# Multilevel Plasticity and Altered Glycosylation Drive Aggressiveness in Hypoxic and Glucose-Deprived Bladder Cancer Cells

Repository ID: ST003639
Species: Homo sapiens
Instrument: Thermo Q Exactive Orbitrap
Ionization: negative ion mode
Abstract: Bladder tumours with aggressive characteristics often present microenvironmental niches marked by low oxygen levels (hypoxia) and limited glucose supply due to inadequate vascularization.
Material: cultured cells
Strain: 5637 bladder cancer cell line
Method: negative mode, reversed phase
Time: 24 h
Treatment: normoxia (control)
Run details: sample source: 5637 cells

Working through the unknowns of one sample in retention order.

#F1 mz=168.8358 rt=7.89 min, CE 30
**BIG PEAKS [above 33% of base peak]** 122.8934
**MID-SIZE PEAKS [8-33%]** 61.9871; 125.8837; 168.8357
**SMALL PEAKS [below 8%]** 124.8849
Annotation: Likely inorganic or metal-containing ion. The spectrum may be mixed.

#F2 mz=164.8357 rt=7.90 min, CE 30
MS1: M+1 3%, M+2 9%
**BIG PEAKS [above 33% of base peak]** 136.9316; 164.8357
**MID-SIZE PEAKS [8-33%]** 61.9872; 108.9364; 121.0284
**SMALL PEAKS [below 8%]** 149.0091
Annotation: Likely inorganic or metal-containing ion.

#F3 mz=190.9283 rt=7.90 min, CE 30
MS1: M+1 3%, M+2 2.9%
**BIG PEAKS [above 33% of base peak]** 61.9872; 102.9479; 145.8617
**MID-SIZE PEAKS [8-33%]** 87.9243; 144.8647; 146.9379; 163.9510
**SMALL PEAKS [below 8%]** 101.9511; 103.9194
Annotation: Likely inorganic or metal-containing ion.

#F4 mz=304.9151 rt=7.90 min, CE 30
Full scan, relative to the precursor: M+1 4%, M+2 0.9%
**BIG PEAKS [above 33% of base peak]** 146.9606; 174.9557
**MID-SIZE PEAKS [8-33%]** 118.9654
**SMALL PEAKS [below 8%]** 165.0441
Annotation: Likely inorganic or metal-containing ion.

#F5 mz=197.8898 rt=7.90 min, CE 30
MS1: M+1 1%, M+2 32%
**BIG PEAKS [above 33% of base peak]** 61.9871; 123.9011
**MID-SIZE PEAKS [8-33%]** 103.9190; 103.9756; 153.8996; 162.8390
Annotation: Likely inorganic or metal-containing ion.

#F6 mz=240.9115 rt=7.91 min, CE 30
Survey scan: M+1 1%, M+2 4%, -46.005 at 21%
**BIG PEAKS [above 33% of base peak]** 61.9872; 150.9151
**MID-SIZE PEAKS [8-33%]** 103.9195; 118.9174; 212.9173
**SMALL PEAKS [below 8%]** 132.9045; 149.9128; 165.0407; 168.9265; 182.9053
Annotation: Likely inorganic or metal-containing ion.

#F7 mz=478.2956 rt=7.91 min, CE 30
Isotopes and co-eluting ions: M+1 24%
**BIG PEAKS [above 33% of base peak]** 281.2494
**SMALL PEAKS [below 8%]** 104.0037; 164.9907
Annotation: Best ion formula, uncertain: C23H45NO7P-.

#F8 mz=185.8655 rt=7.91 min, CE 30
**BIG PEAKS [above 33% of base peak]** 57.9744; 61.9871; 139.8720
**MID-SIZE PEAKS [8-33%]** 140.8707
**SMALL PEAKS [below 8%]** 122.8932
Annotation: Likely inorganic or metal-containing ion. The spectrum may be mixed.

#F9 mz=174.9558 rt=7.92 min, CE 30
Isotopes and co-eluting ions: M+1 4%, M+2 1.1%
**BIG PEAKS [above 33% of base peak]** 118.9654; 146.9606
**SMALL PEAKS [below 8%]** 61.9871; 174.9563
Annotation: Likely inorganic or metal-containing ion.

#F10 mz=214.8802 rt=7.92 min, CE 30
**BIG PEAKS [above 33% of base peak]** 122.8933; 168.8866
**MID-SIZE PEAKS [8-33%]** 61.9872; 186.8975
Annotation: Likely inorganic or metal-containing ion.

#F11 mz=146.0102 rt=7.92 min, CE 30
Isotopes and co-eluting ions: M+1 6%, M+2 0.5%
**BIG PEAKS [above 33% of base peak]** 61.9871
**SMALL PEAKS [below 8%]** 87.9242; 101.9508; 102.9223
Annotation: Ranked ion formulas (unconfirmed): C4H4NO5- (49% of fragment height).

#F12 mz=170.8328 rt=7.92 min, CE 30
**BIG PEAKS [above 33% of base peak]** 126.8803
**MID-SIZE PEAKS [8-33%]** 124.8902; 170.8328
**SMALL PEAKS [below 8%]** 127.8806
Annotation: Likely inorganic or metal-containing ion. The spectrum may be mixed.

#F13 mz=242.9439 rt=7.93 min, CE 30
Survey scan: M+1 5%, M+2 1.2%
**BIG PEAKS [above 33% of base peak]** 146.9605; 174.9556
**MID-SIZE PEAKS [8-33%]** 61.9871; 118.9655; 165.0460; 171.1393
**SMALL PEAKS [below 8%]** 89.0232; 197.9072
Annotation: Likely inorganic or metal-containing ion. A better scan would help confirm this.

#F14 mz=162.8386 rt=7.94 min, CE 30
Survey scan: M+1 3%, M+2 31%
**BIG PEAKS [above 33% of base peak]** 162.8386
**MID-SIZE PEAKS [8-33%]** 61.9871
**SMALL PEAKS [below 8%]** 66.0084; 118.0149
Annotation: Likely inorganic or metal-containing ion. A better scan would help confirm this.

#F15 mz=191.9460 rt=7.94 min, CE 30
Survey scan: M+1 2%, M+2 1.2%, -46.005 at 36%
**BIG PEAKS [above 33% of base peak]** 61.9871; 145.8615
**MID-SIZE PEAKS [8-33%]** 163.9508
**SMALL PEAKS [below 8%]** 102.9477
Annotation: Likely inorganic or metal-containing ion.

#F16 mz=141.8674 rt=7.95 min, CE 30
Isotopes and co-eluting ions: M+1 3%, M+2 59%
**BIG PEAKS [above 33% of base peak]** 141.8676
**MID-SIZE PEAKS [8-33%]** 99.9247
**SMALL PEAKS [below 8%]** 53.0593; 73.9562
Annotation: Likely inorganic or metal-containing ion. A better scan would help confirm this.

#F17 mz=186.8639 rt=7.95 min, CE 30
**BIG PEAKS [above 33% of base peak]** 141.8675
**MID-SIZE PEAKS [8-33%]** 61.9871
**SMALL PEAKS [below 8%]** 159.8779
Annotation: Likely inorganic or metal-containing ion.

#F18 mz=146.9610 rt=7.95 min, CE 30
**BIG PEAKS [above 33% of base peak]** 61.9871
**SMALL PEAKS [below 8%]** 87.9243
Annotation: Likely inorganic or metal-containing ion. The spectrum may be mixed.

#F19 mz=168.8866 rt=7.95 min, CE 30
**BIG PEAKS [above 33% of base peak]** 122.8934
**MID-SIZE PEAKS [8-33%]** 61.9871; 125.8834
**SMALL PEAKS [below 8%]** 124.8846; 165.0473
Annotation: Likely inorganic or metal-containing ion. The spectrum may be mixed.

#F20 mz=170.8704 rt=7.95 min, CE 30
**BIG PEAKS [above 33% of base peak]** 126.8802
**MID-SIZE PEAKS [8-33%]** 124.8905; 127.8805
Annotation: Likely inorganic or metal-containing ion. The spectrum may be mixed.

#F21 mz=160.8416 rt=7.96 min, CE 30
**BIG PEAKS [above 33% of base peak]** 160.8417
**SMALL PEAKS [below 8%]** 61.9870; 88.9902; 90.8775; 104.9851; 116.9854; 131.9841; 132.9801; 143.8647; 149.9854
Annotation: Likely inorganic or metal-containing ion.

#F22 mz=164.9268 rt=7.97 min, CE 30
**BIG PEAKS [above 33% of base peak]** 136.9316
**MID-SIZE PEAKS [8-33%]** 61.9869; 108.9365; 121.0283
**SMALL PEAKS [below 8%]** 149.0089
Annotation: Likely inorganic or metal-containing ion. The spectrum may be mixed.

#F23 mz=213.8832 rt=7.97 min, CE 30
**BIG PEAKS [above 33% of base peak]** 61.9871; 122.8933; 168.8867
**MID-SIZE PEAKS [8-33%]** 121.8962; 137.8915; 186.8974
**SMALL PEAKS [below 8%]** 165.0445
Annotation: Likely inorganic or metal-containing ion.

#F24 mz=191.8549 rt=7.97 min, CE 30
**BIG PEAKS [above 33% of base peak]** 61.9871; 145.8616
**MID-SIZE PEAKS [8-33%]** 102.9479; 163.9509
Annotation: Likely inorganic or metal-containing ion. The spectrum may be mixed.

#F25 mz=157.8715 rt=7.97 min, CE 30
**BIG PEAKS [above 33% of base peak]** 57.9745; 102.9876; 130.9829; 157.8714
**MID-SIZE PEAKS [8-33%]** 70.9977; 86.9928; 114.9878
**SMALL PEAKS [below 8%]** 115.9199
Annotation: Likely inorganic or metal-containing ion.

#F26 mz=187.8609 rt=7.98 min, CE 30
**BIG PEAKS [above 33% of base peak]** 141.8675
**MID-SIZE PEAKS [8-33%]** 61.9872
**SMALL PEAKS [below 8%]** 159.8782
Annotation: Likely inorganic or metal-containing ion.

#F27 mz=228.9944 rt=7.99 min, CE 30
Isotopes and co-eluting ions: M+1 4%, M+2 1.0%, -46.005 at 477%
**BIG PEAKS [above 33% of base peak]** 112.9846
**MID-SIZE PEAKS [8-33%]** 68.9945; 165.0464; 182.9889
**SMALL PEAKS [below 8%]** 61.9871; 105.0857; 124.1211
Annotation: The ion is C4H3F6O4-. A better scan would help confirm this.
Peak assignments: m/z 112.9846 C2F3O2- | m/z 68.9945 CF3-

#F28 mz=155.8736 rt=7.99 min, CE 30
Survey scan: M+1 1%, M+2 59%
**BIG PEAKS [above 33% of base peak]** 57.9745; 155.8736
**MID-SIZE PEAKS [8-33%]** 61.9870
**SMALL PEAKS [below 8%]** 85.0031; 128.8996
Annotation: Likely inorganic or metal-containing ion.

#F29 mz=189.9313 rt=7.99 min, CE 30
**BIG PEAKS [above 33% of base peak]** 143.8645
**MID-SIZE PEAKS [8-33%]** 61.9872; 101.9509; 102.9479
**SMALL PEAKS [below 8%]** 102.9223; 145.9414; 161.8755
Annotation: Likely inorganic or metal-containing ion. The spectrum may be mixed.

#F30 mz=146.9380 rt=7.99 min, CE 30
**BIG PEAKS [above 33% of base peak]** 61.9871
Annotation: Likely inorganic or metal-containing ion. A better scan would help confirm this. The spectrum may be mixed.
